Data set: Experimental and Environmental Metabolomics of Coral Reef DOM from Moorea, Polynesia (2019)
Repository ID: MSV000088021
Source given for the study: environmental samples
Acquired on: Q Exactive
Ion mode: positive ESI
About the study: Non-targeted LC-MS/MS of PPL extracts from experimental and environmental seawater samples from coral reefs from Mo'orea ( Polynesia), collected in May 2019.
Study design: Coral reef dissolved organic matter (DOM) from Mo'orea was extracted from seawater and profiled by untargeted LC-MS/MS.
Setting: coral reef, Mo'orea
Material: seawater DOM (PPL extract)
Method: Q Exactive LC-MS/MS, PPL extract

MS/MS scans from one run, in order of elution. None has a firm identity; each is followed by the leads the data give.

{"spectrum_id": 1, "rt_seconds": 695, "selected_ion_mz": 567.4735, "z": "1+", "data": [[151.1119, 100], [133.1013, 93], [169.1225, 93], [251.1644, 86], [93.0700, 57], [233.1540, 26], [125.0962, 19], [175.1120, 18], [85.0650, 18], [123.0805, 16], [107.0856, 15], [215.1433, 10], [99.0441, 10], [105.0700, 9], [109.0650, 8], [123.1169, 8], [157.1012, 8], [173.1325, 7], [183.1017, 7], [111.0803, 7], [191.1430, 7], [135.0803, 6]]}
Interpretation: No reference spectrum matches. No formula scored well. By mass alone: 173.1325 C13H17+, 169.1225 C10H17O2+, 157.1012 C12H13+, 151.1119 C10H15O+, 125.0962 C8H13O+, 123.1169 C9H15+, 111.0803 C7H11O+, 109.0650 C7H9O+, 107.0856 C8H11+, 105.0700 C8H9+, 99.0441 C5H7O2+, 93.0700 C7H9+, 85.0650 C5H9O+.

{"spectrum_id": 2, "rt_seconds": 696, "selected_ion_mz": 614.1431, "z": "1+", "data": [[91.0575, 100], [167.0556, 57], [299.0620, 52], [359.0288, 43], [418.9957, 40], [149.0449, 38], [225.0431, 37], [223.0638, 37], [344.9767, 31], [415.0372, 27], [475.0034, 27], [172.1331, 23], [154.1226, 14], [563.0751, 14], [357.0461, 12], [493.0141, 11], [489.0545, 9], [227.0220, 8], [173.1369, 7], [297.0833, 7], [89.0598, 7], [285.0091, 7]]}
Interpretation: Reads as siloxane background ion.

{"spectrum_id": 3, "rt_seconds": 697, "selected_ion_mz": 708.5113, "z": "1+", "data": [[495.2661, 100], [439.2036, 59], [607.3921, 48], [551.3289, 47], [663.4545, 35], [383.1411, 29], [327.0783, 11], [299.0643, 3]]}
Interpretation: Reads as siloxane background ion. A better scan would help confirm this.

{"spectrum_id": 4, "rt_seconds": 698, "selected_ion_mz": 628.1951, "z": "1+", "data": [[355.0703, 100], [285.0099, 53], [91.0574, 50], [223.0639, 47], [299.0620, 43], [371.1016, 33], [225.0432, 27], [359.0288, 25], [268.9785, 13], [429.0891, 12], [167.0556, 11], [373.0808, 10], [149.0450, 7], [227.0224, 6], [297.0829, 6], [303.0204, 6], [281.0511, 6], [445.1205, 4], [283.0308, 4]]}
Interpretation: Reads as siloxane background ion.

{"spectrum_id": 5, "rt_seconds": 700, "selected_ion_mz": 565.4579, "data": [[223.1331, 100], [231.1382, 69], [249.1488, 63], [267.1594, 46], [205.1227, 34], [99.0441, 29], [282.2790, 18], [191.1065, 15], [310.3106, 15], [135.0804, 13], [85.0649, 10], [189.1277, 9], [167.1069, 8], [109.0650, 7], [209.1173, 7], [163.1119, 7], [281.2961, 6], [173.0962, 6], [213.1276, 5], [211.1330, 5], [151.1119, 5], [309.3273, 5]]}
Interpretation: Ion formula probably C33H61N2O5+.
Peak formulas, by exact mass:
310.3106 C20H40NO+
309.3273 C20H41N2+
282.2790 C18H36NO+
281.2961 C18H37N2+
267.1594 C15H23O4+
249.1488 C15H21O3+
231.1382 C15H19O2+
223.1331 C13H19O3+
213.1276 C15H17O+
211.1330 C12H19O3+
209.1173 C12H17O3+
205.1227 C13H17O2+
191.1065 C12H15O2+
189.1277 C13H17O+
173.0962 C12H13O+
167.1069 C10H15O2+
163.1119 C11H15O+
151.1119 C10H15O+
109.0650 C7H9O+
99.0441 C5H7O2+
85.0649 C5H9O+

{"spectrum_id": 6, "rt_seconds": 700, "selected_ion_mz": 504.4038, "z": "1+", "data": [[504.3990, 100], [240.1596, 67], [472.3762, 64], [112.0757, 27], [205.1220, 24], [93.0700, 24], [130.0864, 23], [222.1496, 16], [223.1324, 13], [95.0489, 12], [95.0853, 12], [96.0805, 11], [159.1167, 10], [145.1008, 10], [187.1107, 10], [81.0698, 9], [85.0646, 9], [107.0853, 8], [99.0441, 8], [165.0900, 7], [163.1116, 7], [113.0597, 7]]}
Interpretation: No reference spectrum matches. No formula scored well. By mass alone: 163.1116 C11H15O+, 159.1167 C12H15+, 130.0864 C6H12NO2+, 113.0597 C6H9O2+, 112.0757 C6H10NO+, 107.0853 C8H11+, 99.0441 C5H7O2+, 96.0805 C6H10N+, 95.0853 C7H11+, 95.0489 C6H7O+, 93.0700 C7H9+, 85.0646 C5H9O+, 81.0698 C6H9+.

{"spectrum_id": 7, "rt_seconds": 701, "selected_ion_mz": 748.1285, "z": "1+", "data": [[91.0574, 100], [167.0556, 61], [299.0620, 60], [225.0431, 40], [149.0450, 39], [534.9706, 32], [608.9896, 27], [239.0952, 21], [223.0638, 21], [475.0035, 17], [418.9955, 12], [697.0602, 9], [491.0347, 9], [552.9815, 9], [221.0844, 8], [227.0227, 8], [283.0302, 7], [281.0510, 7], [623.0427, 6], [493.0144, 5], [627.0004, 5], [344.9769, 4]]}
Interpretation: Reads as siloxane background ion.

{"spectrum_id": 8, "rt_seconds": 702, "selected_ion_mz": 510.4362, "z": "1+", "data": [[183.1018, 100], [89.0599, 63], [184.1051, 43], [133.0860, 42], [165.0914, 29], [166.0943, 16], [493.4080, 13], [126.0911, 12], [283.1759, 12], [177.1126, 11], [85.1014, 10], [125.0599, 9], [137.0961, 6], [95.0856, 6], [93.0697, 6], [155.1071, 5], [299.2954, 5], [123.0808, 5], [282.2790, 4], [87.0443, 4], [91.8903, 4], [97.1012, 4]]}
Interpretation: Tentatively CCCCCCCCCCCCCCCOCCOCCOCCOCCOCCOCCO or a related isomer (C27H56O7, [M+NH4]+).
Peak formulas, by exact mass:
283.1759 C12H27O7+
183.1018 C10H15O3+
165.0914 C10H13O2+
155.1071 C9H15O2+
137.0961 C9H13O+
125.0599 C7H9O2+
97.1012 C7H13+
95.0856 C7H11+
93.0697 C7H9+
87.0443 C4H7O2+
85.1014 C6H13+
Ranked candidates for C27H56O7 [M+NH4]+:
CCCCCCCCCCCCCCCOCCOCCOCCOCCOCCOCCO (0.22)
none of these (0.78)

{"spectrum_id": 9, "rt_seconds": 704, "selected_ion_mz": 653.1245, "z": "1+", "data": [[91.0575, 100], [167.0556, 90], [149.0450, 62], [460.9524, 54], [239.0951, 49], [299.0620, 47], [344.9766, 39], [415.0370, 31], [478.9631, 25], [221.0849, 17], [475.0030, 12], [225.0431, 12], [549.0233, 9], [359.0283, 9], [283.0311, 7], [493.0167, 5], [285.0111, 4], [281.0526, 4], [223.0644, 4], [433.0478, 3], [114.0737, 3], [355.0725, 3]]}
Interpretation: Reads as siloxane background ion.

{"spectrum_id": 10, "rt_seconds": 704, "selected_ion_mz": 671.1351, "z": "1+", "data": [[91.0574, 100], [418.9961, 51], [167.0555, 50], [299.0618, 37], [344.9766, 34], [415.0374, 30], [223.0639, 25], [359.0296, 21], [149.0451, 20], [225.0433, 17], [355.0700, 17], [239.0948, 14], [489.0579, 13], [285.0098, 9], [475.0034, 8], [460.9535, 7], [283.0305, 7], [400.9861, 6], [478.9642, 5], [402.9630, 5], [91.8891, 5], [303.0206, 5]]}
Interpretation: Reads as siloxane background ion.

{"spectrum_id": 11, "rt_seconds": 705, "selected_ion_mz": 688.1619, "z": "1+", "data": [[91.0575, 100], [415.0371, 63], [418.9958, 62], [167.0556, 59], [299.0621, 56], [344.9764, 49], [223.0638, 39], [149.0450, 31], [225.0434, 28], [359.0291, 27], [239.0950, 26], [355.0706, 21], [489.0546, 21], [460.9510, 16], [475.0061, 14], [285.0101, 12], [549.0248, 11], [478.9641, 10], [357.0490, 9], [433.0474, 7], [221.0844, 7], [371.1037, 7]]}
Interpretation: Reads as siloxane background ion.

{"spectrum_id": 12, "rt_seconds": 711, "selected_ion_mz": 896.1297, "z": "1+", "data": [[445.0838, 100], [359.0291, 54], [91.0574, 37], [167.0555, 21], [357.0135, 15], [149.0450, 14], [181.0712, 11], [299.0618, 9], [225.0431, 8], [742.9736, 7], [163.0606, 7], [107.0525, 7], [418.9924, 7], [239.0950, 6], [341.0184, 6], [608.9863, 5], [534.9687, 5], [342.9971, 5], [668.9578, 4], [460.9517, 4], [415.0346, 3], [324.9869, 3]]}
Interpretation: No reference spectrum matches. No formula scored well. By mass alone: 163.0606 C6H11O5+, 149.0450 C5H9O5+.

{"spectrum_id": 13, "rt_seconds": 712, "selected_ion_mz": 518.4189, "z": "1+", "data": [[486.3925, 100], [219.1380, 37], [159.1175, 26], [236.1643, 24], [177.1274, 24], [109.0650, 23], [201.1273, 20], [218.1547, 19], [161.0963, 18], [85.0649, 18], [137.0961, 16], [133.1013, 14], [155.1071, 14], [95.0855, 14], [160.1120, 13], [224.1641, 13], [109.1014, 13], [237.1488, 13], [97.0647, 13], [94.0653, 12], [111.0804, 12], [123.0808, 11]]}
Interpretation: Reads as siloxane background ion. A better scan would help confirm this.

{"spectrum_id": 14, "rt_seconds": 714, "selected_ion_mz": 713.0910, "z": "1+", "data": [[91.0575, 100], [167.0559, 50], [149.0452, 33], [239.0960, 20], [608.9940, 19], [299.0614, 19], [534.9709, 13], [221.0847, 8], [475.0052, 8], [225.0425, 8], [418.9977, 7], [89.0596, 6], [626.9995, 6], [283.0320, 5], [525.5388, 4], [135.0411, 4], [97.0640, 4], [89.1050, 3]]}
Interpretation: Reads as siloxane background ion.

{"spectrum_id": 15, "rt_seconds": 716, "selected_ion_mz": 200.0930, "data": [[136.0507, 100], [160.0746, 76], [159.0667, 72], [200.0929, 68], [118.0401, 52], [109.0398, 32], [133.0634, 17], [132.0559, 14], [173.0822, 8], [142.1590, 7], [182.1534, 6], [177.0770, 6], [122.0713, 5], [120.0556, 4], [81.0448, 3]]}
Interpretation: Ion formula C10H10N5+; adduct and structure open.
Peak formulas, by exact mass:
200.0929 C10H10N5+ precursor
173.0822 C9H9N4+
160.0746 C8H8N4+•
159.0667 C8H7N4+
133.0634 C7H7N3+•
132.0559 C7H6N3+
122.0713 C6H8N3+
118.0401 C6H4N3+

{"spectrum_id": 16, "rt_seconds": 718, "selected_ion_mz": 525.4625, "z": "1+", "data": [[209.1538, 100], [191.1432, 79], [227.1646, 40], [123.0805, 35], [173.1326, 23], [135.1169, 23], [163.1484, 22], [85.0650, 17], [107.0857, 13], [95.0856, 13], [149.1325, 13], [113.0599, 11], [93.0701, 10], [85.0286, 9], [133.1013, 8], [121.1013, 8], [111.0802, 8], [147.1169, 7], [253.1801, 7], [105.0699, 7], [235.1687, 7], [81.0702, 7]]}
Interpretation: Ion formula probably C31H61N2O4+. Another ion of the same compound would help confirm this.
Peak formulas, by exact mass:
253.1801 C15H25O3+
235.1687 C15H23O2+
227.1646 C13H23O3+
209.1538 C13H21O2+
191.1432 C13H19O+
173.1326 C13H17+
163.1484 C12H19+
149.1325 C11H17+
147.1169 C11H15+
135.1169 C10H15+
113.0599 C6H9O2+
111.0802 C7H11O+
107.0857 C8H11+
105.0699 C8H9+
95.0856 C7H11+
93.0701 C7H9+
85.0650 C5H9O+
85.0286 C4H5O2+
81.0702 C6H9+

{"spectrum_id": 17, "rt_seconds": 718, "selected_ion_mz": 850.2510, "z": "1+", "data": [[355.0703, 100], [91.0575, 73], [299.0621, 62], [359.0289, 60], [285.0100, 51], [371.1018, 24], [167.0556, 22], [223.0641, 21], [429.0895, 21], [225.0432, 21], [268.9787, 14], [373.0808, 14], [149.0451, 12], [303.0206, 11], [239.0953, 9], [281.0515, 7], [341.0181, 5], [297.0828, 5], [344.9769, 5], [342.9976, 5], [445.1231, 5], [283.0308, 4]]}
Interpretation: Reads as siloxane background ion.

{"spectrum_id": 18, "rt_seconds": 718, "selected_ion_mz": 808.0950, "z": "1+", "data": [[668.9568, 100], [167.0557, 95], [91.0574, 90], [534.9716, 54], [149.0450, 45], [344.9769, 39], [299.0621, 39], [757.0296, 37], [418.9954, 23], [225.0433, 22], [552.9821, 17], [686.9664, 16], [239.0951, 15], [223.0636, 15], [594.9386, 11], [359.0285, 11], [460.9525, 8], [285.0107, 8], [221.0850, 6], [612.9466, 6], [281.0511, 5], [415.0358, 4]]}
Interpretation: Reads as siloxane background ion.

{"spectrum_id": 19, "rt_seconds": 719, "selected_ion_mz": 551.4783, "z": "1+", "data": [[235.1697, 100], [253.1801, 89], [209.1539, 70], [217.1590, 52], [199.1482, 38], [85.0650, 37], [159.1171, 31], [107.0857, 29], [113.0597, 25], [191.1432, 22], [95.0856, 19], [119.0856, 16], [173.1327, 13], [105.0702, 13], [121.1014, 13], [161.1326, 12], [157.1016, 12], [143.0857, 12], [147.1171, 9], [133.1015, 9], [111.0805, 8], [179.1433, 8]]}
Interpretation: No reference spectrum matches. No formula scored well. By mass alone: 173.1327 C13H17+, 161.1326 C12H17+, 159.1171 C12H15+, 157.1016 C12H13+, 147.1171 C11H15+, 143.0857 C11H11+, 119.0856 C9H11+, 113.0597 C6H9O2+, 111.0805 C7H11O+, 107.0857 C8H11+, 105.0702 C8H9+, 95.0856 C7H11+, 85.0650 C5H9O+.

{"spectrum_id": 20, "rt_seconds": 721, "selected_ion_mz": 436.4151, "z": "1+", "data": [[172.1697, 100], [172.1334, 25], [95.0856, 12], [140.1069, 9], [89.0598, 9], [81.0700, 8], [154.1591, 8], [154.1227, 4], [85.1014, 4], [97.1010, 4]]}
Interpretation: A weak lead: NAE 26:2, C28H53NO2, [M+H]+.
Peak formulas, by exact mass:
172.1697 C10H22NO+
172.1334 C9H18NO2+
154.1591 C10H20N+
154.1227 C9H16NO+
140.1069 C8H14NO+
95.0856 C7H11+
81.0700 C6H9+

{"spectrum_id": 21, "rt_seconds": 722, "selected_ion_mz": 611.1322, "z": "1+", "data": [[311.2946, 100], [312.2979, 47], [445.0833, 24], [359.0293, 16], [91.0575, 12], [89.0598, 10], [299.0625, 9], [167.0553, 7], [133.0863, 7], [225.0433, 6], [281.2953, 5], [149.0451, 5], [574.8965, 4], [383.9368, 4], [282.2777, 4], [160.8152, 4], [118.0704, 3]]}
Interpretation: Reads as siloxane background ion. A better scan would help confirm this.

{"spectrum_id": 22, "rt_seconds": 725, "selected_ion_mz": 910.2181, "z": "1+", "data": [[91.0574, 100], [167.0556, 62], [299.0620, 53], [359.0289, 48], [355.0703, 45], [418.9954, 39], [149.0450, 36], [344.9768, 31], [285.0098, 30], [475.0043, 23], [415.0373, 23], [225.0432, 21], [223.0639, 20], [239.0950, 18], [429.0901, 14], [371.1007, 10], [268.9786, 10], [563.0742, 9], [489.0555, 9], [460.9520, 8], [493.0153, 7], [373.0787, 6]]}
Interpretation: Reads as siloxane background ion.
